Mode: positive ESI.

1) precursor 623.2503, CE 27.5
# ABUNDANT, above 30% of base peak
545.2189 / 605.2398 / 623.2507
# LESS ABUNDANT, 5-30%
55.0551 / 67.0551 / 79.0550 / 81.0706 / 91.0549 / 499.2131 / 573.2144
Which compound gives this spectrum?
Ion C35H35N4O7+, likely [M+H]+ of C35H34N4O7; structure open. Estimated probability 0.81.
Assigned peaks: m/z 55.0551 C4H7+; m/z 67.0551 C5H7+; m/z 79.0550 C6H7+; m/z 81.0706 C6H9+; m/z 91.0549 C7H7+; m/z 545.2189 C33H29N4O4+ (loss of C2H6O3); m/z 573.2144 C34H29N4O5+ (loss of CH6O2); m/z 605.2398 C35H33N4O6+ (loss of H2O); m/z 623.2507 C35H35N4O7+ precursor

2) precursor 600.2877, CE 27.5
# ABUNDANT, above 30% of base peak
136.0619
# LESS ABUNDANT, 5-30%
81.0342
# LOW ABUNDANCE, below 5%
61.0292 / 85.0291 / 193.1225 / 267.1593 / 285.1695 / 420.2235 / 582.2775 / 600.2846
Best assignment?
Best ion formula, uncertain: C26H42N5O11+. Estimated probability 0.51.
Assigned peaks: m/z 81.0342 C5H5O+; m/z 136.0619 C5H6N5+; m/z 193.1225 C12H17O2+; m/z 582.2775 C26H40N5O10+ (loss of H2O); m/z 600.2846 C26H42N5O11+ precursor

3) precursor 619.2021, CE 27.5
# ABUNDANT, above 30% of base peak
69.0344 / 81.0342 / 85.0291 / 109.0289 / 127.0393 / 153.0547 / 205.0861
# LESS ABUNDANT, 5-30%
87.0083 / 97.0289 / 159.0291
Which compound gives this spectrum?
Ion C30H35O14+, likely [M+H]+ of C30H34O14; structure open. Estimated probability 0.78.
Assigned peaks: m/z 69.0344 C4H5O+; m/z 81.0342 C5H5O+; m/z 85.0291 C4H5O2+; m/z 87.0083 C3H3O3+; m/z 97.0289 C5H5O2+; m/z 109.0289 C6H5O2+; m/z 127.0393 C6H7O3+; m/z 153.0547 C8H9O3+; m/z 159.0291 C6H7O5+; m/z 205.0861 C12H13O3+

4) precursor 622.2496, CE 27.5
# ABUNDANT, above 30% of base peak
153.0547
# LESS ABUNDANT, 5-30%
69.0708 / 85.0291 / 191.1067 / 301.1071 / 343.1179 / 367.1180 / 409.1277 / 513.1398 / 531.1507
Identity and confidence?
Best ion formula, uncertain: C30H40NO13+. Estimated probability 0.83.
Assigned peaks: m/z 69.0708 C5H9+; m/z 85.0291 C4H5O2+; m/z 153.0547 C8H9O3+; m/z 191.1067 C12H15O2+; m/z 301.1071 C17H17O5+; m/z 343.1179 C19H19O6+; m/z 367.1180 C21H19O6+

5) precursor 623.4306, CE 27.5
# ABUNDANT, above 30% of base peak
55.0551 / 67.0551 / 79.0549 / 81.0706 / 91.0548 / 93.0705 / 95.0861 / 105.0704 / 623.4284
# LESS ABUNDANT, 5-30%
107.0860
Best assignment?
Fragments with one fitting formula: 107.0860 C8H11+, 105.0704 C8H9+, 95.0861 C7H11+, 93.0705 C7H9+, 91.0548 C7H7+. Commonly read as 91.0548 (benzyl or tropylium), though other structures fit.

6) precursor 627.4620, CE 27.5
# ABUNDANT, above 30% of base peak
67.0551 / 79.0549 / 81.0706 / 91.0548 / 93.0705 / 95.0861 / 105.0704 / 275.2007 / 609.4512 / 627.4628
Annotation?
Best ion formula, uncertain: C39H63O6+.
Assigned peaks: m/z 67.0551 C5H7+; m/z 79.0549 C6H7+; m/z 81.0706 C6H9+; m/z 91.0548 C7H7+; m/z 93.0705 C7H9+; m/z 95.0861 C7H11+; m/z 105.0704 C8H9+; m/z 275.2007 C18H27O2+; m/z 627.4628 C39H63O6+ precursor

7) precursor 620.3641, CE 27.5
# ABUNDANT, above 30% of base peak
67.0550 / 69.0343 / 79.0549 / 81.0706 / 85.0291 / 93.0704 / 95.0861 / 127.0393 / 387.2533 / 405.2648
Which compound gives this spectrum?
Tentatively CCC=CCC=CCC=CCCCCCCCC(=O)OCC1OC(CO)(OC2OC(CO)C(O)C(O)C2O)C(O)C1O or a related isomer (C30H50O12, [M+NH4]+). Estimated probability 0.51.
Structure candidates for C30H50O12 [M+NH4]+, most likely first: CCC=CCC=CCC=CCCCCCCCC(=O)OCC1OC(CO)(OC2OC(CO)C(O)C(O)C2O)C(O)C1O (0.07); CCC=CCC=CCC=CCCCCCCCC(=O)OCC1OC(OC2(CO)OC(CO)C(O)C2O)C(O)C(O)C1O (0.07); CCC=CCC=CCC=CCCCCCCCC(=O)OCC1(OC2OC(CO)C(O)C(O)C2O)OC(CO)C(O)C1O (0.07); not listed (0.79)
Assigned peaks: m/z 67.0550 C5H7+; m/z 69.0343 C4H5O+; m/z 79.0549 C6H7+; m/z 81.0706 C6H9+; m/z 85.0291 C4H5O2+; m/z 93.0704 C7H9+; m/z 95.0861 C7H11+; m/z 127.0393 C6H7O3+

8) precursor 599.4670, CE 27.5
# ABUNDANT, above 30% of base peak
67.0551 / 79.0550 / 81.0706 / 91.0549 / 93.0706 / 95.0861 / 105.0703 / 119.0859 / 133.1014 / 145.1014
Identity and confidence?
Best ion formula, uncertain: C38H63O5+.
Assigned peaks: m/z 67.0551 C5H7+; m/z 79.0550 C6H7+; m/z 81.0706 C6H9+; m/z 91.0549 C7H7+; m/z 93.0706 C7H9+; m/z 95.0861 C7H11+; m/z 105.0703 C8H9+; m/z 119.0859 C9H11+; m/z 133.1014 C10H13+; m/z 145.1014 C11H13+

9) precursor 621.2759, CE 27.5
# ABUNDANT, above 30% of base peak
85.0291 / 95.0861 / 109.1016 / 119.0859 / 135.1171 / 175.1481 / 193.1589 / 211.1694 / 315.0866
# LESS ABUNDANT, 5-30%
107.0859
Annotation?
Fragments with one fitting formula: 135.1171 C10H15+, 119.0859 C9H11+, 109.1016 C8H13+, 107.0859 C8H11+, 95.0861 C7H11+, 85.0291 C4H5O2+.

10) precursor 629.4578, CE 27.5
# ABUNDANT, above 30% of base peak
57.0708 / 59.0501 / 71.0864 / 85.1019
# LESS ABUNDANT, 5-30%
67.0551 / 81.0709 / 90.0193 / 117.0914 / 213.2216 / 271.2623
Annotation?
Fragments with one fitting formula: 117.0914 C6H13O2+.

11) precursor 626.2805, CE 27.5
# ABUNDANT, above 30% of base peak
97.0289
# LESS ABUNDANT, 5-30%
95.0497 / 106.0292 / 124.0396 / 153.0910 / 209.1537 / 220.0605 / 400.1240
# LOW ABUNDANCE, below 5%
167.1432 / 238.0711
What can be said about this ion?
Best ion formula, uncertain: C30H44NO13+. Estimated probability 0.63.
Assigned peaks: m/z 95.0497 C6H7O+; m/z 97.0289 C5H5O2+; m/z 106.0292 C6H4NO+; m/z 124.0396 C6H6NO2+; m/z 153.0910 C9H13O2+; m/z 167.1432 C11H19O+; m/z 209.1537 C13H21O2+; m/z 220.0605 C11H10NO4+; m/z 238.0711 C11H12NO5+; m/z 400.1240 C17H22NO10+

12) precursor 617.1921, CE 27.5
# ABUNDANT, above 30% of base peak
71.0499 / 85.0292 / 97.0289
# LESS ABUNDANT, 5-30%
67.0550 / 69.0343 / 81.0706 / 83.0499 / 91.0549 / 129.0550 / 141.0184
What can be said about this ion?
Fragments with one fitting formula: 141.0184 C6H5O4+, 129.0550 C6H9O3+, 97.0289 C5H5O2+, 91.0549 C7H7+. Commonly read as 91.0549 (benzyl or tropylium), though other structures fit.

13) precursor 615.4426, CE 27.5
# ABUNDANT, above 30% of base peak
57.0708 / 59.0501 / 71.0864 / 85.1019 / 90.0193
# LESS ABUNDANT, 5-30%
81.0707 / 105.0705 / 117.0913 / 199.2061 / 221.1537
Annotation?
Fragments with one fitting formula: 117.0913 C6H13O2+, 105.0705 C8H9+, 85.1019 C6H13+.

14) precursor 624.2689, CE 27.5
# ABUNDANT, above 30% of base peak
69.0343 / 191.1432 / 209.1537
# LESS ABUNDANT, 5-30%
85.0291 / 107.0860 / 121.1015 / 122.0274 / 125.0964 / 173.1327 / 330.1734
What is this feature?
Fragments with one fitting formula: 173.1327 C13H17+, 125.0964 C8H13O+, 121.1015 C9H13+, 107.0860 C8H11+, 85.0291 C4H5O2+.

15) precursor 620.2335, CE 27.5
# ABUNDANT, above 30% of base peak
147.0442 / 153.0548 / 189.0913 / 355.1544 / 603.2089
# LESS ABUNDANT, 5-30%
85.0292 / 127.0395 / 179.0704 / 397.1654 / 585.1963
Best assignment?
Best ion formula, uncertain: C30H38NO13+. Estimated probability 0.61.
Assigned peaks: m/z 85.0292 C4H5O2+; m/z 127.0395 C6H7O3+; m/z 147.0442 C9H7O2+; m/z 153.0548 C8H9O3+; m/z 179.0704 C10H11O3+; m/z 189.0913 C12H13O2+; m/z 355.1544 C21H23O5+; m/z 397.1654 C23H25O6+; m/z 603.2089 C30H35O13+ (loss of NH3)

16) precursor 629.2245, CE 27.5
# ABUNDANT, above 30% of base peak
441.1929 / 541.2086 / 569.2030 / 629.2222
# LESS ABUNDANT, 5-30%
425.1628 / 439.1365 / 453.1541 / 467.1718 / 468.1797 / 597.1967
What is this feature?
Best ion formula, uncertain: C33H33N4O9+. Estimated probability 0.59.
Assigned peaks: m/z 425.1628 C25H21N4O3+; m/z 453.1541 C23H23N3O7+•; m/z 541.2086 C30H29N4O6+ (loss of C3H4O3); m/z 569.2030 C31H29N4O7+ (loss of C2H4O2); m/z 629.2222 C33H33N4O9+ precursor

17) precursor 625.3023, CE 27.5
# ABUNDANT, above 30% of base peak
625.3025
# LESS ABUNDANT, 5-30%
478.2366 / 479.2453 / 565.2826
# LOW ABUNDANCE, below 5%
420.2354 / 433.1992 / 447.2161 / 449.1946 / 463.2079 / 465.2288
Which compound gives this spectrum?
Mass differences fit C2H4O2 to 565.2826, C6H10O4 to 479.2453.

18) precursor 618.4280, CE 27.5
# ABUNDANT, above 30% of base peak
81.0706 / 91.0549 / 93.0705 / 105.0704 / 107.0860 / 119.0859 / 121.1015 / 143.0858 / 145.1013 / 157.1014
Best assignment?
Fragments with one fitting formula: 157.1014 C12H13+, 145.1013 C11H13+, 143.0858 C11H11+, 121.1015 C9H13+, 119.0859 C9H11+, 107.0860 C8H11+, 105.0704 C8H9+, 93.0705 C7H9+, 91.0549 C7H7+. Commonly read as 91.0549 (benzyl or tropylium), though other structures fit.

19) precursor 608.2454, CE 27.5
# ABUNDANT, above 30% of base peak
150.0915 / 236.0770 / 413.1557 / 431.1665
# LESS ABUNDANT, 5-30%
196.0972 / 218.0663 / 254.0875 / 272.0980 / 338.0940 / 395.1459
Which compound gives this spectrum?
Fragments with one fitting formula: 150.0915 C9H12NO+. Ranked ion formulas (unconfirmed): C28H38N3O12+ (score 0.16, explains 92%).

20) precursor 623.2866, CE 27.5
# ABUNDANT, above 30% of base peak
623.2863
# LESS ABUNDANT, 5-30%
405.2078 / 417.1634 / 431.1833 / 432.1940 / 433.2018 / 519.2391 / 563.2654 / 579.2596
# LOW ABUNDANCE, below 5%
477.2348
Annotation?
Best ion formula, uncertain: C36H39N4O6+. Estimated probability 0.51.
Assigned peaks: m/z 433.2018 C27H29O5+; m/z 477.2348 C35H29N2+; m/z 519.2391 C32H31N4O3+; m/z 563.2654 C34H35N4O4+ (loss of C2H4O2); m/z 623.2863 C36H39N4O6+ precursor

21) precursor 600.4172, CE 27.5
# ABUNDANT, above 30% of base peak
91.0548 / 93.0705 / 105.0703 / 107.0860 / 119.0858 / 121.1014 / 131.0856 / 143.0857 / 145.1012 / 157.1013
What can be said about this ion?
Fragments with one fitting formula: 157.1013 C12H13+, 145.1012 C11H13+, 143.0857 C11H11+, 131.0856 C10H11+, 121.1014 C9H13+, 119.0858 C9H11+, 107.0860 C8H11+, 105.0703 C8H9+, 93.0705 C7H9+, 91.0548 C7H7+. Commonly read as 91.0548 (benzyl or tropylium), though other structures fit. Ranked ion formulas (unconfirmed): C36H59NO4P+ (score 0.11, explains 96%).

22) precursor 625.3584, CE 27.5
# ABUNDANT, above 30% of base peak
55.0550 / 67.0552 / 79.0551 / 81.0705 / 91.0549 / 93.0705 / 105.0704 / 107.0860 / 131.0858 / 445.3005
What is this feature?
Composition C33H53O11+; not identified further. Estimated probability 0.99.
Assigned peaks: m/z 55.0550 C4H7+; m/z 67.0552 C5H7+; m/z 79.0551 C6H7+; m/z 81.0705 C6H9+; m/z 91.0549 C7H7+; m/z 93.0705 C7H9+; m/z 105.0704 C8H9+; m/z 107.0860 C8H11+; m/z 131.0858 C10H11+

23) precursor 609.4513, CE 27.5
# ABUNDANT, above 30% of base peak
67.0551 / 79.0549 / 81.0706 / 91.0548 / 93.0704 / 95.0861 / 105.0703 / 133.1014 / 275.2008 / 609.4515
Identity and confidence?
Best ion formula, uncertain: C39H61O5+.
Assigned peaks: m/z 67.0551 C5H7+; m/z 79.0549 C6H7+; m/z 81.0706 C6H9+; m/z 91.0548 C7H7+; m/z 93.0704 C7H9+; m/z 95.0861 C7H11+; m/z 105.0703 C8H9+; m/z 133.1014 C10H13+; m/z 275.2008 C18H27O2+; m/z 609.4515 C39H61O5+ precursor

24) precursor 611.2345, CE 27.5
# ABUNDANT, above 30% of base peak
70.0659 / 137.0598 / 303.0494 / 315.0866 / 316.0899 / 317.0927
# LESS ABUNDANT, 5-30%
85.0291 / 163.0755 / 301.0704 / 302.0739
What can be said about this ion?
Fragments with one fitting formula: 85.0291 C4H5O2+.

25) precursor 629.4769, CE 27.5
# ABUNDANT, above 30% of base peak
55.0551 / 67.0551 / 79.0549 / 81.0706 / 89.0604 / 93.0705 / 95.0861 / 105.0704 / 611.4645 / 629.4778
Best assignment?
Fragments with one fitting formula: 105.0704 C8H9+, 95.0861 C7H11+, 93.0705 C7H9+, 89.0604 C4H9O2+. Commonly read as 89.0604 (polyethylene glycol unit), though other structures fit.

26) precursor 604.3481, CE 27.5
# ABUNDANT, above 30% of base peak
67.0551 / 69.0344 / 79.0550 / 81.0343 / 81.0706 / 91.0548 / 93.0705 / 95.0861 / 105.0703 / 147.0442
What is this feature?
Ion C33H50NO9+, likely [M+NH4]+ of C33H46O9; structure open. Estimated probability 0.90.
Assigned peaks: m/z 67.0551 C5H7+; m/z 69.0344 C4H5O+; m/z 79.0550 C6H7+; m/z 81.0343 C5H5O+; m/z 81.0706 C6H9+; m/z 91.0548 C7H7+; m/z 93.0705 C7H9+; m/z 95.0861 C7H11+; m/z 105.0703 C8H9+; m/z 147.0442 C9H7O2+

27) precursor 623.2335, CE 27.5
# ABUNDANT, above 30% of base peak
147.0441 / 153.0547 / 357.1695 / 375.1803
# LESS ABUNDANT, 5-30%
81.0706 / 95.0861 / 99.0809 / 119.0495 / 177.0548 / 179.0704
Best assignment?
Ion C30H39O14+, likely [M+H]+ of C30H38O14; structure open. Estimated probability 0.81.
Assigned peaks: m/z 81.0706 C6H9+; m/z 95.0861 C7H11+; m/z 99.0809 C6H11O+; m/z 119.0495 C8H7O+; m/z 147.0441 C9H7O2+; m/z 153.0547 C8H9O3+; m/z 177.0548 C10H9O3+; m/z 179.0704 C10H11O3+; m/z 375.1803 C21H27O6+

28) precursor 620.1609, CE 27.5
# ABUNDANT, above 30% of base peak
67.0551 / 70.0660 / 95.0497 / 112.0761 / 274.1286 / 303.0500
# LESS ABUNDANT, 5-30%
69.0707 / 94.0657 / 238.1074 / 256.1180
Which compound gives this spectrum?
Fragments with one fitting formula: 112.0761 C6H10NO+, 95.0497 C6H7O+, 94.0657 C6H8N+.

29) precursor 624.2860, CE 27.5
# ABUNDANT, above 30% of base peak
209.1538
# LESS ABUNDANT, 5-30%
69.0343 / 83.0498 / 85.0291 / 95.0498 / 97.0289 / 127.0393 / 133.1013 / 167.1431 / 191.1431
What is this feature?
Tentatively CC(CCC1C(CO)=CC(=O)CC1(C)C)OC1OC(COC(=O)CC(=O)O)C(O)C(O)C1OC1OCC(O)(CO)C1O or a related isomer (C27H42O15, [M+NH4]+). Estimated probability 0.51.
Structure candidates for C27H42O15 [M+NH4]+, most likely first: CC(CCC1C(CO)=CC(=O)CC1(C)C)OC1OC(COC(=O)CC(=O)O)C(O)C(O)C1OC1OCC(O)(CO)C1O (0.23); not listed (0.77)
Assigned peaks: m/z 69.0343 C4H5O+; m/z 83.0498 C5H7O+; m/z 85.0291 C4H5O2+; m/z 95.0498 C6H7O+; m/z 97.0289 C5H5O2+; m/z 127.0393 C6H7O3+; m/z 133.1013 C10H13+; m/z 167.1431 C11H19O+; m/z 191.1431 C13H19O+; m/z 209.1538 C13H21O2+

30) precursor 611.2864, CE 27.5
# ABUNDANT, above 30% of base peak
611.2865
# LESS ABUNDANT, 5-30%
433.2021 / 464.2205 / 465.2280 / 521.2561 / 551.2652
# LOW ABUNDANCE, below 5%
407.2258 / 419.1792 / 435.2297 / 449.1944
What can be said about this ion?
Ion C35H39N4O6+, likely [M+H]+ of C35H38N4O6; structure open. Estimated probability 0.76.
Assigned peaks: m/z 407.2258 C29H29NO+•; m/z 433.2021 C27H29O5+; m/z 435.2297 C26H31N2O4+; m/z 465.2280 C28H33O6+; m/z 521.2561 C32H33N4O3+ (loss of C3H6O3); m/z 551.2652 C33H35N4O4+ (loss of C2H4O2); m/z 611.2865 C35H39N4O6+ precursor

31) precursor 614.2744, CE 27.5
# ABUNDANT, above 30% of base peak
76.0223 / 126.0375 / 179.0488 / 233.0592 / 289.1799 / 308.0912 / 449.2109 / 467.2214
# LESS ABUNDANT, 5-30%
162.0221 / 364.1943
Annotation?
Ion C28H44N3O10S+, likely [M+H]+ of C28H43N3O10S; structure open. Estimated probability 0.75.
Assigned peaks: m/z 76.0223 C2H6NS+; m/z 126.0375 C6H8NS+; m/z 162.0221 C5H8NO3S+; m/z 233.0592 C8H13N2O4S+; m/z 289.1799 C18H25O3+; m/z 308.0912 C10H18N3O6S+; m/z 364.1943 C20H30NO3S+; m/z 449.2109 C23H33N2O5S+; m/z 467.2214 C23H35N2O6S+

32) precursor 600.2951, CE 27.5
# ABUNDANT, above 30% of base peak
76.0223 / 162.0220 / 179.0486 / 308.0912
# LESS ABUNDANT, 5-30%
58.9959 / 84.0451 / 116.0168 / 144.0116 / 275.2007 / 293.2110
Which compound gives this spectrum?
Best ion formula, uncertain: C28H46N3O9S+. Estimated probability 0.86.
Assigned peaks: m/z 58.9959 C2H3S+; m/z 76.0223 C2H6NS+; m/z 84.0451 C4H6NO+; m/z 116.0168 C4H6NOS+; m/z 144.0116 C5H6NO2S+; m/z 162.0220 C5H8NO3S+; m/z 179.0486 C5H11N2O3S+; m/z 275.2007 C18H27O2+; m/z 308.0912 C10H18N3O6S+

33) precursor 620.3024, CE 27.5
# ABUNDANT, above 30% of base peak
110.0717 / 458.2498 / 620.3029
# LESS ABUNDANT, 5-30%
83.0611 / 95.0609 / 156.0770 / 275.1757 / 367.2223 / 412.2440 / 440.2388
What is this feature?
Mass differences fit C6H10O5 to 458.2498, C6H12O6 to 440.2388. Fragments with one fitting formula: 156.0770 C6H10N3O2+, 110.0717 C5H8N3+, 95.0609 C5H7N2+, 83.0611 C4H7N2+. Commonly read as 110.0717 (histidine immonium), though other structures fit.

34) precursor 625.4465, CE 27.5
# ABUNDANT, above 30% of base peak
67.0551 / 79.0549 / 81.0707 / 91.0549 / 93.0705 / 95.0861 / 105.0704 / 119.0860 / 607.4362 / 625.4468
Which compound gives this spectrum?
Best ion formula, uncertain: C39H61O6+. Estimated probability 0.81.
Assigned peaks: m/z 67.0551 C5H7+; m/z 79.0549 C6H7+; m/z 81.0707 C6H9+; m/z 91.0549 C7H7+; m/z 93.0705 C7H9+; m/z 95.0861 C7H11+; m/z 105.0704 C8H9+; m/z 119.0860 C9H11+; m/z 607.4362 C39H59O5+ (loss of H2O); m/z 625.4468 C39H61O6+ precursor

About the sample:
Study organism: Pterocarpus macrocarpus
Acquired on: Q Exactive
Dataset: Reference metabolome of Pterocarpus macrocarpus, several tissues, redundant spectra removed
